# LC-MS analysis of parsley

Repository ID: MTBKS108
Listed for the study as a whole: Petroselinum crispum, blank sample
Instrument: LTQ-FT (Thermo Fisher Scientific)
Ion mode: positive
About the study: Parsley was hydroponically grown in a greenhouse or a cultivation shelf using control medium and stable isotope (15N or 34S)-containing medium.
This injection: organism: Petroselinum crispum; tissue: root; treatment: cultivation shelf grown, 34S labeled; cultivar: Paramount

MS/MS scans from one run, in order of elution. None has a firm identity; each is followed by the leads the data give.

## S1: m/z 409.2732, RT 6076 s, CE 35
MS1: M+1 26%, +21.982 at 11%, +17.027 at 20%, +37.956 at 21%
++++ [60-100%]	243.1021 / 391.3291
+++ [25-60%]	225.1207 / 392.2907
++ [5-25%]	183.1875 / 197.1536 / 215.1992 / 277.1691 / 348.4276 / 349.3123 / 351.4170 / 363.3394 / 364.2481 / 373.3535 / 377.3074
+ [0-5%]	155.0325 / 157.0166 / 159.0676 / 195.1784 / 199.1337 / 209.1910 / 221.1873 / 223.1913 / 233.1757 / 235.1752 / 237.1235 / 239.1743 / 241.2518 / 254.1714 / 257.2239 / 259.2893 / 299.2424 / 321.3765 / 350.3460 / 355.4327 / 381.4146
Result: Ion formula probably C27H37O3+. A better scan would help confirm this. Much of the strong signal is not assigned to this ion.

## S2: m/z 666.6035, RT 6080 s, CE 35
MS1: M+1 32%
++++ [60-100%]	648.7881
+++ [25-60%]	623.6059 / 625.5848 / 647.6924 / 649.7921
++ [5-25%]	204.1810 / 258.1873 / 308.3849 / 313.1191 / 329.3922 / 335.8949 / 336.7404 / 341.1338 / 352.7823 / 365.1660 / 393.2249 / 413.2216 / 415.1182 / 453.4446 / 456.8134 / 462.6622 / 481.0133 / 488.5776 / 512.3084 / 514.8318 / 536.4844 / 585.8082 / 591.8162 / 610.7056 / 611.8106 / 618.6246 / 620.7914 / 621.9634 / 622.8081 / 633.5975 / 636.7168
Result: Likely inorganic or metal-containing ion. (p = 0.65)

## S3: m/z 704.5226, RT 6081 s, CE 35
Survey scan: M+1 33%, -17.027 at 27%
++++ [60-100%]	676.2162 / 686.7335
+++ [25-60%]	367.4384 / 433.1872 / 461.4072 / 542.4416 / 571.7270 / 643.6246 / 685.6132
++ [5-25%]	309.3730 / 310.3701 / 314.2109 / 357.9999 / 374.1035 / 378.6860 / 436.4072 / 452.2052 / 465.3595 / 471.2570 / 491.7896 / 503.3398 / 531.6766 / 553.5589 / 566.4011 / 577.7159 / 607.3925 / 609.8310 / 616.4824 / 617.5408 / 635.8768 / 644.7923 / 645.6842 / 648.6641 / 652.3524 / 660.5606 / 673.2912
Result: Peaks explained: 465.3595 C28H49O5+, 314.2109 C20H28NO2+. Ion formula probably C38H75NO8P+. Much of the strong signal is not assigned to this ion.

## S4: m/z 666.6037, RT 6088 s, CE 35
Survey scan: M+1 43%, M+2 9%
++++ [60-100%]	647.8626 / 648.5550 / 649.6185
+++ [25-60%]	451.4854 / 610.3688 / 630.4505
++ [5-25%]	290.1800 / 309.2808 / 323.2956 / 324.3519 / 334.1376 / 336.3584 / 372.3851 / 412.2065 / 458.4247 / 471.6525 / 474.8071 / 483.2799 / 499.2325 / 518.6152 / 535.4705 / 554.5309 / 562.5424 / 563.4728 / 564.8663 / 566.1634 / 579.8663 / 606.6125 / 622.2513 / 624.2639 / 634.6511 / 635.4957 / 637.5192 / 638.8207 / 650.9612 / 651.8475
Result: Ion formula probably C41H80NO5+. Much of the strong signal is not assigned to this ion.

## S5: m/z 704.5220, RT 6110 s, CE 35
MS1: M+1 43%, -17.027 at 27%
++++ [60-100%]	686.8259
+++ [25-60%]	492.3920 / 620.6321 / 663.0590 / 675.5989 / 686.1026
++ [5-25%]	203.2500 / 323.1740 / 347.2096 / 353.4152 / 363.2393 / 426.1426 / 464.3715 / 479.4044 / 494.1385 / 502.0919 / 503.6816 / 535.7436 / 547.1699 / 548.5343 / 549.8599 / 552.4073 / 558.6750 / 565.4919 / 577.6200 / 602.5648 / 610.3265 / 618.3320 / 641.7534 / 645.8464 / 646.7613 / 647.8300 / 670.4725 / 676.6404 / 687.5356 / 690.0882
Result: Ion formula probably C38H75NO8P+. Much of the strong signal is not assigned to this ion.

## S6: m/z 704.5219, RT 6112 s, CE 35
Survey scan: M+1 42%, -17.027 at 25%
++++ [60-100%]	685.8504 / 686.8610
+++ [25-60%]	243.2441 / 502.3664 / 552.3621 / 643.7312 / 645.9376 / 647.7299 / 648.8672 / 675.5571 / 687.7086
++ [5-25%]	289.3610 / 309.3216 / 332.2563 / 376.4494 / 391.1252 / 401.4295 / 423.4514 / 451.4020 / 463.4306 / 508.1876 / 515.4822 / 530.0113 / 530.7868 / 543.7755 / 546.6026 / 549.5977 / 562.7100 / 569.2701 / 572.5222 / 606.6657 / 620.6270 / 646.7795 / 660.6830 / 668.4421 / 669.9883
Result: Peaks explained: 515.4822 C35H63O2+, 502.3664 C27H53NO5P+. Ion formula probably C38H75NO8P+. Much of the strong signal is not assigned to this ion.

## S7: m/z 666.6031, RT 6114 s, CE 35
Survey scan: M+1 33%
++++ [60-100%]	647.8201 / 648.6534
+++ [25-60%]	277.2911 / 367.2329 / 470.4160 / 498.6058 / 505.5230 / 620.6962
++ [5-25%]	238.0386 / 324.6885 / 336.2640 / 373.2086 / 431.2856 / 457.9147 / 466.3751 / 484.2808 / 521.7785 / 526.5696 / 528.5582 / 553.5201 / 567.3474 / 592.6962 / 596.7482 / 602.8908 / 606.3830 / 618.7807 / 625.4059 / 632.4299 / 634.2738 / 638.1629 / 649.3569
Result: Ion formula probably C41H80NO5+. Much of the strong signal is not assigned to this ion.

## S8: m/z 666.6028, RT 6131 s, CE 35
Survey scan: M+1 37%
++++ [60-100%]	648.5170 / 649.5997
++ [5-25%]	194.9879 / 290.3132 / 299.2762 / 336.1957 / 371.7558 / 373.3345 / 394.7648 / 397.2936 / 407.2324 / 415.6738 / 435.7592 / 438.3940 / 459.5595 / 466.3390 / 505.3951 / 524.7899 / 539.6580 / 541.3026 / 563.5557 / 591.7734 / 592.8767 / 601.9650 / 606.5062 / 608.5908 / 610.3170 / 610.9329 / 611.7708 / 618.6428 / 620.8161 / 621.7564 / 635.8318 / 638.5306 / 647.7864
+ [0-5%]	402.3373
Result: Likely inorganic or metal-containing ion. (p = 0.65)

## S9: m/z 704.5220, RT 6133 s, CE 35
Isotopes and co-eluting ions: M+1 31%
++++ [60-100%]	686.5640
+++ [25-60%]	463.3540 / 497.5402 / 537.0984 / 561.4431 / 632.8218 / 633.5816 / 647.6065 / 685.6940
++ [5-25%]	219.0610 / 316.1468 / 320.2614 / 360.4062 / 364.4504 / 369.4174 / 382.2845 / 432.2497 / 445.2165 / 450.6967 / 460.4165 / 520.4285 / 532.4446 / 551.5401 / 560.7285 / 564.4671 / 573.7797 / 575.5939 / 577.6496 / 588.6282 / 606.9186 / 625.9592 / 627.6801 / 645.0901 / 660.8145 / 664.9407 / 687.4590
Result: Ion formula probably C38H75NO8P+. Much of the strong signal is not assigned to this ion.

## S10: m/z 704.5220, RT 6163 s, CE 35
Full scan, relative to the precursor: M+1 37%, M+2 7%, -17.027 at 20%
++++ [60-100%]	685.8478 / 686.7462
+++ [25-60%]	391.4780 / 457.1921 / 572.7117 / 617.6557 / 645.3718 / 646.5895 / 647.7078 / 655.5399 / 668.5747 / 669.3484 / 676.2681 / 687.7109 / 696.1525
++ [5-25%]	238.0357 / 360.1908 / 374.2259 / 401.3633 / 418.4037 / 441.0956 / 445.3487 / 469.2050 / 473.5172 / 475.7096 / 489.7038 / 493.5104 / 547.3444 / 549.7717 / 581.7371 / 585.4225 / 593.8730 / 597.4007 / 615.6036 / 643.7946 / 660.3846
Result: Assigned ions: 418.4037 C28H52NO+, 401.3633 C24H49O4+. Ion formula probably C38H75NO8P+. Much of the strong signal is not assigned to this ion.

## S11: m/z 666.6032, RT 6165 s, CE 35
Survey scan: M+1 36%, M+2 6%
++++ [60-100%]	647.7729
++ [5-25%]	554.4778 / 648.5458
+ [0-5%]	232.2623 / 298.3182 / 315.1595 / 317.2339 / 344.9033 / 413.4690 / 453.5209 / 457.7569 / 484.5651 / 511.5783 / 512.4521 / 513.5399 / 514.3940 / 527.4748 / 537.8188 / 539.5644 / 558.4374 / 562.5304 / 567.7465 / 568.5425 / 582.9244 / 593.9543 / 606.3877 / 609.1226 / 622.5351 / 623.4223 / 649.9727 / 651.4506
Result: Likely inorganic or metal-containing ion. (p = 0.65)

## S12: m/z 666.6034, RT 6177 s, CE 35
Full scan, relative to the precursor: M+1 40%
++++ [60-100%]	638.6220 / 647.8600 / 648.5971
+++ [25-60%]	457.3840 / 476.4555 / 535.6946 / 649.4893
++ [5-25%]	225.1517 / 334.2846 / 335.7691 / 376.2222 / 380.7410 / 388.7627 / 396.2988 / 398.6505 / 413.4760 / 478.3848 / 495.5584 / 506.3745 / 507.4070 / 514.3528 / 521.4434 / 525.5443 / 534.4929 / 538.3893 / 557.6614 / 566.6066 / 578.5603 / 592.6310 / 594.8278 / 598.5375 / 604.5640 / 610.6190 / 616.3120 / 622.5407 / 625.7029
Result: Ion formula probably C41H80NO5+. Much of the strong signal is not assigned to this ion.

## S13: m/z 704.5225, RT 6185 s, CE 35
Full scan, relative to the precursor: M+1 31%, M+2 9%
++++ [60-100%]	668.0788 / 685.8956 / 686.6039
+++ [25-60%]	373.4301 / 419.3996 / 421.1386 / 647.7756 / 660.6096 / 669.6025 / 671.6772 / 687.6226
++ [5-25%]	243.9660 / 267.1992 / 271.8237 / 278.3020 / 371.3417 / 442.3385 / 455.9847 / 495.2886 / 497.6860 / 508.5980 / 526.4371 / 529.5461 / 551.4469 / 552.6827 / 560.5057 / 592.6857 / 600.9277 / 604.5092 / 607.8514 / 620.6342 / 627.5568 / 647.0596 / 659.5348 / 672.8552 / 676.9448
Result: Fragments: 604.5092 C34H71NO5P+, 560.5057 C36H66NO3+, 551.4469 C37H59O3+, 526.4371 C31H61NO3P+. Ion formula probably C38H75NO8P+. Much of the strong signal is not assigned to this ion.

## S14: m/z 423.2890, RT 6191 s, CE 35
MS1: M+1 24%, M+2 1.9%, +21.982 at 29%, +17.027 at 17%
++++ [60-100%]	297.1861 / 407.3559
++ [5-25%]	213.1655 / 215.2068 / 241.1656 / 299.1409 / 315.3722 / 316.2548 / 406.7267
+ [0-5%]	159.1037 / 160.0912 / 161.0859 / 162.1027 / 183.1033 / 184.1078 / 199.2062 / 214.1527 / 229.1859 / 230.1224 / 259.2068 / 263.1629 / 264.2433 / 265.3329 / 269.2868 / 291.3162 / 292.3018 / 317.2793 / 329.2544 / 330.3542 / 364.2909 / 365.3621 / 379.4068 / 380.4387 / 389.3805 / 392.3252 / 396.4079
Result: Ion formula probably C28H39O3+. (p = 0.57)

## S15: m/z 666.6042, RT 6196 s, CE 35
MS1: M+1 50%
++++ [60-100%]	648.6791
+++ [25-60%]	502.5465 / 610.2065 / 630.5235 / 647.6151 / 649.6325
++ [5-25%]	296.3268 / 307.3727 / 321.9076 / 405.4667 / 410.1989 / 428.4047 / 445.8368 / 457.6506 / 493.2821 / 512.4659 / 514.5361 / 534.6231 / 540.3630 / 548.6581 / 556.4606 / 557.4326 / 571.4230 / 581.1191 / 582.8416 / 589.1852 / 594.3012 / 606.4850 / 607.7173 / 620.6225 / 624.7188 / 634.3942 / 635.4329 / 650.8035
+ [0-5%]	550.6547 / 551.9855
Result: Ion formula probably C41H80NO5+. A better scan would help confirm this. Much of the strong signal is not assigned to this ion.
